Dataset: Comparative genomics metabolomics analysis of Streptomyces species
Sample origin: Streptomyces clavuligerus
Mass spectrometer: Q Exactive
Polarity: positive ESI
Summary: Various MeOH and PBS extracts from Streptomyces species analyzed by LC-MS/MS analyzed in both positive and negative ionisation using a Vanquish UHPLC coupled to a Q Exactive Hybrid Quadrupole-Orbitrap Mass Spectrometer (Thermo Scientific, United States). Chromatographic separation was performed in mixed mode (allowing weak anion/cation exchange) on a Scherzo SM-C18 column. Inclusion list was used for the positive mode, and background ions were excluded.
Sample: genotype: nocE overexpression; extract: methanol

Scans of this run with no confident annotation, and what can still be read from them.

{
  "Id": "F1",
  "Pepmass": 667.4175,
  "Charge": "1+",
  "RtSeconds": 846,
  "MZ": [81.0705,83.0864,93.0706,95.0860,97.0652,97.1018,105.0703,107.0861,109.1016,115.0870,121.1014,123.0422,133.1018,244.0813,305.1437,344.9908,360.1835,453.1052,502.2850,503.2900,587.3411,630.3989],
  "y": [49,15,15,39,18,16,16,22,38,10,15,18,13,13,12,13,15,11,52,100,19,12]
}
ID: Tentative composition C38H60NaO8+. A better scan would help confirm this.

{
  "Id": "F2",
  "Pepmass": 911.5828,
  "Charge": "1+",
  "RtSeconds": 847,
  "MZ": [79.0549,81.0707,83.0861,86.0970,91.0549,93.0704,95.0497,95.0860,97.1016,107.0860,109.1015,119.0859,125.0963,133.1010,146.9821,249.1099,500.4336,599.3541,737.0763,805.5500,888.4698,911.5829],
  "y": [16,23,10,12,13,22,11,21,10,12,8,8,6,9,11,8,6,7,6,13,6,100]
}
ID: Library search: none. Formula: undetermined. Low-mass fragments fit 133.1010 C10H13+, 125.0963 C8H13O+, 119.0859 C9H11+, 109.1015 C8H13+, 107.0860 C8H11+, 97.1016 C7H13+, 95.0860 C7H11+, 95.0497 C6H7O+, 93.0704 C7H9+, 86.0970 C5H12N+, 83.0861 C6H11+.

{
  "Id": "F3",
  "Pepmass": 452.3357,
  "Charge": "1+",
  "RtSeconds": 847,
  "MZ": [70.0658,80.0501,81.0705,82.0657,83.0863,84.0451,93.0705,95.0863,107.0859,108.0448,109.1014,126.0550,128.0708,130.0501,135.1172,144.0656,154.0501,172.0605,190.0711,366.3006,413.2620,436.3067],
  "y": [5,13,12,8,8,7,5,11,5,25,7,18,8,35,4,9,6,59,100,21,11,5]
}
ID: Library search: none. Formula: undetermined. Low-mass fragments fit 172.0605 C7H10NO4+, 154.0501 C7H8NO3+, 144.0656 C6H10NO3+, 130.0501 C5H8NO3+, 128.0708 C6H10NO2+, 126.0550 C6H8NO2+, 109.1014 C8H13+, 108.0448 C6H6NO+, 107.0859 C8H11+, 82.0657 C5H8N+.

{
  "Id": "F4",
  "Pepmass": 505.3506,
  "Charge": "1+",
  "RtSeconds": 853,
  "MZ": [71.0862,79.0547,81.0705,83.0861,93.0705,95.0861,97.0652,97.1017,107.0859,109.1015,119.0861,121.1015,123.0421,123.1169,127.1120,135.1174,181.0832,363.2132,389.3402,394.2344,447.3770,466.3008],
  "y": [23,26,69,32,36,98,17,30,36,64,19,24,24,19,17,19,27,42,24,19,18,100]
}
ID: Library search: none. Formula: undetermined. Low-mass fragments fit 135.1174 C10H15+, 127.1120 C8H15O+, 123.1169 C9H15+, 121.1015 C9H13+, 119.0861 C9H11+, 109.1015 C8H13+, 107.0859 C8H11+, 97.1017 C7H13+, 97.0652 C6H9O+, 95.0861 C7H11+, 93.0705 C7H9+, 83.0861 C6H11+, 79.0547 C6H7+.

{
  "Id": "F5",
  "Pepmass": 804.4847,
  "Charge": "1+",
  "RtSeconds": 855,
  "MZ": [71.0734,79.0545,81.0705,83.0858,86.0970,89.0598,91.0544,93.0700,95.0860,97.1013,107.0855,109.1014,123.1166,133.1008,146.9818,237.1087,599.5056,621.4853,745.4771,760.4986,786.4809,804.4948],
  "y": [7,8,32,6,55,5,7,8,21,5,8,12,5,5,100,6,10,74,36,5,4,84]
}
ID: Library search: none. Formula: undetermined. Low-mass fragments fit 123.1166 C9H15+, 109.1014 C8H13+, 107.0855 C8H11+, 95.0860 C7H11+, 93.0700 C7H9+, 91.0544 C7H7+, 86.0970 C5H12N+, 83.0858 C6H11+, 81.0705 C6H9+, 79.0545 C6H7+.

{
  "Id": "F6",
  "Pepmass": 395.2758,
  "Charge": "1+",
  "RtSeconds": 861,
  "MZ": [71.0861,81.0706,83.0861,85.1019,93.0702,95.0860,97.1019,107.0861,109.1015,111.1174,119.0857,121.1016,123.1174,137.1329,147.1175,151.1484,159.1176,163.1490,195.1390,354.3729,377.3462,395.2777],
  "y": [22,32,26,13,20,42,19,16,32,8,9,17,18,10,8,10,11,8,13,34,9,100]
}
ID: Tentative composition C19H35N6O3+. This ion alone may not settle the call.
Fragment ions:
- 71.0861 C5H11+
- 81.0706 C6H9+
- 83.0861 C6H11+
- 85.1019 C6H13+
- 93.0702 C7H9+
- 95.0860 C7H11+
- 97.1019 C7H13+
- 107.0861 C8H11+
- 109.1015 C8H13+
- 111.1174 C8H15+
- 119.0857 C9H11+
- 121.1016 C9H13+
- 123.1174 C9H15+
- 137.1329 C10H17+
- 147.1175 C11H15+
- 151.1484 C11H19+
- 159.1176 C12H15+
- 163.1490 C12H19+
- 195.1390 C12H19O2+
- 395.2777 C19H35N6O3+ (precursor)

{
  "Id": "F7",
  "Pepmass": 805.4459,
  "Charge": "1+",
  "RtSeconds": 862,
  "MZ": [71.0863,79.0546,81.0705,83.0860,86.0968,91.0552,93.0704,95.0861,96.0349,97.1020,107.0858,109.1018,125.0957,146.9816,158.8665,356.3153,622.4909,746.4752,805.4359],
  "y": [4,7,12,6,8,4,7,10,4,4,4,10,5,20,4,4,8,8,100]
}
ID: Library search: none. Formula: undetermined. Low-mass fragments fit 107.0858 C8H11+, 95.0861 C7H11+, 93.0704 C7H9+, 86.0968 C5H12N+, 83.0860 C6H11+, 81.0705 C6H9+, 79.0546 C6H7+.

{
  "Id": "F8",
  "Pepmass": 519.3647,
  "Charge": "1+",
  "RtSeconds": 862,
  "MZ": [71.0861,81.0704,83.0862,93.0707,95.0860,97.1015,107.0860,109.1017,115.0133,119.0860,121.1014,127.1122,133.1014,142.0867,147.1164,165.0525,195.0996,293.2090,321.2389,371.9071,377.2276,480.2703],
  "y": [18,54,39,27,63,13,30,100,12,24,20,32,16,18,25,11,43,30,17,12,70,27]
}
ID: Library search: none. Formula: undetermined. Low-mass fragments fit 142.0867 C7H12NO2+, 133.1014 C10H13+, 127.1122 C8H15O+, 121.1014 C9H13+, 119.0860 C9H11+, 109.1017 C8H13+, 107.0860 C8H11+, 97.1015 C7H13+, 95.0860 C7H11+, 81.0704 C6H9+, 71.0861 C5H11+.

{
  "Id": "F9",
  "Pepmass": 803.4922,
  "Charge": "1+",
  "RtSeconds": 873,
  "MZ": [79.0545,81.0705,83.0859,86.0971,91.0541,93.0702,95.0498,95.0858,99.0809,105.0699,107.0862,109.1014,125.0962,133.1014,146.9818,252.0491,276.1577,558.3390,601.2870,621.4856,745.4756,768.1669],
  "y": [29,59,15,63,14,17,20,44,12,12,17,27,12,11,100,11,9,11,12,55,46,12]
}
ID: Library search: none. Formula: undetermined. Low-mass fragments fit 133.1014 C10H13+, 125.0962 C8H13O+, 109.1014 C8H13+, 105.0699 C8H9+, 99.0809 C6H11O+, 95.0858 C7H11+, 93.0702 C7H9+, 91.0541 C7H7+, 83.0859 C6H11+, 81.0705 C6H9+, 79.0545 C6H7+.

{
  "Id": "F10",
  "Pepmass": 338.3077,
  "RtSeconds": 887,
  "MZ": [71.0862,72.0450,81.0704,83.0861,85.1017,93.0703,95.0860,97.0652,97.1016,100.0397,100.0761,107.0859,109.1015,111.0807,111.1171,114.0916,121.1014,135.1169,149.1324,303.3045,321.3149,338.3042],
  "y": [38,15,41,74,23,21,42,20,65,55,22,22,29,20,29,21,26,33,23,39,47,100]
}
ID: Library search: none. Formula: undetermined. Low-mass fragments fit 135.1169 C10H15+, 121.1014 C9H13+, 114.0916 C6H12NO+, 111.1171 C8H15+, 111.0807 C7H11O+, 109.1015 C8H13+, 107.0859 C8H11+, 100.0761 C5H10NO+, 100.0397 C4H6NO2+, 97.1016 C7H13+, 97.0652 C6H9O+, 95.0860 C7H11+, 93.0703 C7H9+, 85.1017 C6H13+, 83.0861 C6H11+, 81.0704 C6H9+.

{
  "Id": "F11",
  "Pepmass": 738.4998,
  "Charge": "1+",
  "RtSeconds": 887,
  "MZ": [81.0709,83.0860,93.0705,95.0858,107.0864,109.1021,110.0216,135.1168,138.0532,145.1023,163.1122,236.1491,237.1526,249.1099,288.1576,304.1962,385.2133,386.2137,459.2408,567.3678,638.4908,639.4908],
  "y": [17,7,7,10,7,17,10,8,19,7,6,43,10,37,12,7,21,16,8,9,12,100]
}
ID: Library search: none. Formula: undetermined. Low-mass fragments fit 163.1122 C11H15O+, 135.1168 C10H15+, 95.0858 C7H11+, 83.0860 C6H11+.

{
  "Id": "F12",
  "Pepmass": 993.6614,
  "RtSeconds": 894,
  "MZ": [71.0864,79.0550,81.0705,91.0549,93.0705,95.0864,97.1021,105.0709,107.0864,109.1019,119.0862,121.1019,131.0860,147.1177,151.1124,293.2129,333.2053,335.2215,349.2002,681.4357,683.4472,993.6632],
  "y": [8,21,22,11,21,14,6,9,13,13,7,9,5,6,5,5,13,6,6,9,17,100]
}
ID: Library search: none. Formula: undetermined. Low-mass fragments fit 151.1124 C10H15O+, 131.0860 C10H11+, 119.0862 C9H11+, 93.0705 C7H9+.

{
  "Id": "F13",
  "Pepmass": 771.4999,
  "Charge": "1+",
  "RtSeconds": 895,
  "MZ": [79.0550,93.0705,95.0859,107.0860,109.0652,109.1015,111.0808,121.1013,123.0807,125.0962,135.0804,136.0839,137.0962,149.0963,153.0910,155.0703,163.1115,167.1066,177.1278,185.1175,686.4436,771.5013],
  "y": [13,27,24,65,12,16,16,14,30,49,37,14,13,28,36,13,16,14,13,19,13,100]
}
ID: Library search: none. Formula: undetermined. Low-mass fragments fit 163.1115 C11H15O+, 155.0703 C8H11O3+, 149.0963 C10H13O+, 137.0962 C9H13O+, 135.0804 C9H11O+, 125.0962 C8H13O+, 123.0807 C8H11O+, 121.1013 C9H13+, 111.0808 C7H11O+, 109.1015 C8H13+, 109.0652 C7H9O+, 107.0860 C8H11+, 95.0859 C7H11+, 93.0705 C7H9+.

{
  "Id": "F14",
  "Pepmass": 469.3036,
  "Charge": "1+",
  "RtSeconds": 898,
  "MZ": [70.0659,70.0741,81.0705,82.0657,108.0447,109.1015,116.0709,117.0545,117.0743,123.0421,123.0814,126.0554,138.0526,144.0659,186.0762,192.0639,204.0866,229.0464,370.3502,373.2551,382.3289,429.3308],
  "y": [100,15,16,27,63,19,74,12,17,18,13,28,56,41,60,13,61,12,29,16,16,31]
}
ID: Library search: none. Formula: undetermined. Low-mass fragments fit 144.0659 C6H10NO3+, 126.0554 C6H8NO2+, 117.0545 C5H9O3+, 116.0709 C5H10NO2+, 109.1015 C8H13+, 108.0447 C6H6NO+, 82.0657 C5H8N+, 81.0705 C6H9+.

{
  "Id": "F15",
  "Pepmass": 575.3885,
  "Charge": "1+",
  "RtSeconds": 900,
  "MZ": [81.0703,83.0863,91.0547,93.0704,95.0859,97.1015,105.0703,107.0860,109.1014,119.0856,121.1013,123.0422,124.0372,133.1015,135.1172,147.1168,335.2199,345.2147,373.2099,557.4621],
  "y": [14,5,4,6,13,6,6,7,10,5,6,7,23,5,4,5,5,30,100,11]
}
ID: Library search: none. Formula: undetermined. Low-mass fragments fit 121.1013 C9H13+, 119.0856 C9H11+, 109.1014 C8H13+, 107.0860 C8H11+, 105.0703 C8H9+, 97.1015 C7H13+, 95.0859 C7H11+, 93.0704 C7H9+, 81.0703 C6H9+.

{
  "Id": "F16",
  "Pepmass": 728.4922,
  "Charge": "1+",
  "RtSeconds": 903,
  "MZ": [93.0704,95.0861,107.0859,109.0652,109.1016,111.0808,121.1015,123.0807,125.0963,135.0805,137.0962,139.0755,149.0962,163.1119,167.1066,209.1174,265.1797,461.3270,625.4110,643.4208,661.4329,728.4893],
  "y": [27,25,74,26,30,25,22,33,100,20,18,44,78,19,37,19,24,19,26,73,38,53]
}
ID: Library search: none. Candidate ion formulas, none certain: C39H70NO11+, score 0.25. Low-mass fragments fit 163.1119 C11H15O+, 149.0962 C10H13O+, 139.0755 C8H11O2+, 137.0962 C9H13O+, 135.0805 C9H11O+, 125.0963 C8H13O+, 123.0807 C8H11O+, 121.1015 C9H13+, 111.0808 C7H11O+, 109.1016 C8H13+, 109.0652 C7H9O+, 107.0859 C8H11+, 95.0861 C7H11+, 93.0704 C7H9+.

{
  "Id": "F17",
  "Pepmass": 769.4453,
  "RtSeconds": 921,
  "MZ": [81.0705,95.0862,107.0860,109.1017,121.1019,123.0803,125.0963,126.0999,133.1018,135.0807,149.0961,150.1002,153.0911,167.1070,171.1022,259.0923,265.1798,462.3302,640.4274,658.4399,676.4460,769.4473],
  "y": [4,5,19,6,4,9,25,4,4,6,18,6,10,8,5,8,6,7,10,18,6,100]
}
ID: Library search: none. Formula: undetermined. Low-mass fragments fit 171.1022 C9H15O3+, 167.1070 C10H15O2+, 149.0961 C10H13O+, 135.0807 C9H11O+, 133.1018 C10H13+, 125.0963 C8H13O+, 123.0803 C8H11O+, 109.1017 C8H13+, 107.0860 C8H11+, 81.0705 C6H9+.

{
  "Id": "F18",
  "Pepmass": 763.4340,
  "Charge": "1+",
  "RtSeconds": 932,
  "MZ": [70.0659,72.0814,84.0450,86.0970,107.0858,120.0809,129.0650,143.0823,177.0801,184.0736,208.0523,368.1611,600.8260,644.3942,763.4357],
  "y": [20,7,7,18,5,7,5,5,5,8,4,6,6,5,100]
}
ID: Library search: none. Formula: undetermined. Low-mass fragments fit 120.0809 C8H10N+, 107.0858 C8H11+, 86.0970 C5H12N+, 84.0450 C4H6NO+.

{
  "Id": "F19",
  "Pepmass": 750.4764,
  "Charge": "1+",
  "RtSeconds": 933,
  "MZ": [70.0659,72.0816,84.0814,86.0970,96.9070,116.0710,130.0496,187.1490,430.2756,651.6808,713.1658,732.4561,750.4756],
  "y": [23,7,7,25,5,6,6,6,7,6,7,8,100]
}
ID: Tentative composition C39H69NNaO11+. This ion alone may not settle the call.
Fragment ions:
- 70.0659 C4H8N+
- 72.0816 C4H10N+
- 84.0814 C5H10N+
- 86.0970 C5H12N+
- 116.0710 C5H10NO2+
- 130.0496 C5H8NO3+
- 187.1490 C14H19+
- 750.4756 C39H69NNaO11+ (precursor)

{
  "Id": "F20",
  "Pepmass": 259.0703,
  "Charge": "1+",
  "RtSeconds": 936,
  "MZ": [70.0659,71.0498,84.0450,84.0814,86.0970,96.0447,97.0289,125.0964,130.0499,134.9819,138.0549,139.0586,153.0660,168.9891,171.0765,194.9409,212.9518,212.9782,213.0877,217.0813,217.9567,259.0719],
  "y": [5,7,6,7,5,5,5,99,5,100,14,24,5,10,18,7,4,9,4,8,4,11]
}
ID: Tentative composition C9H17NaO5P+. This ion alone may not settle the call.
Fragment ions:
- 71.0498 C4H7O+
- 97.0289 C5H5O2+
- 125.0964 C8H13O+
- 134.9819 CH5NaO4P+
- 259.0719 C9H17NaO5P+ (precursor)

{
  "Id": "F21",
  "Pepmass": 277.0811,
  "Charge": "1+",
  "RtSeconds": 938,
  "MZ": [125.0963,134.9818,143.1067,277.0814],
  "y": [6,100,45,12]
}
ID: Likely formula C9H19O6P ([M+Na]+, ion C9H19NaO6P+).
Fragment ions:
- 125.0963 C8H13O+
- 134.9818 CH5NaO4P+
- 143.1067 C8H15O2+
- 277.0814 C9H19NaO6P+ (precursor)

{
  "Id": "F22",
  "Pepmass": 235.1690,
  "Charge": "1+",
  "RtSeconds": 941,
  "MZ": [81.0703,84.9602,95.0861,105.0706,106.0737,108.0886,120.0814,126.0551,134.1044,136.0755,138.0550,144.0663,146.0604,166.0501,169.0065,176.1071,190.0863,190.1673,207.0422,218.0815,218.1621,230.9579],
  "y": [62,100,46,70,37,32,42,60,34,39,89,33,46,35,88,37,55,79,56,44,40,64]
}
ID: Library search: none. Formula: undetermined. Low-mass fragments fit 95.0861 C7H11+, 81.0703 C6H9+.
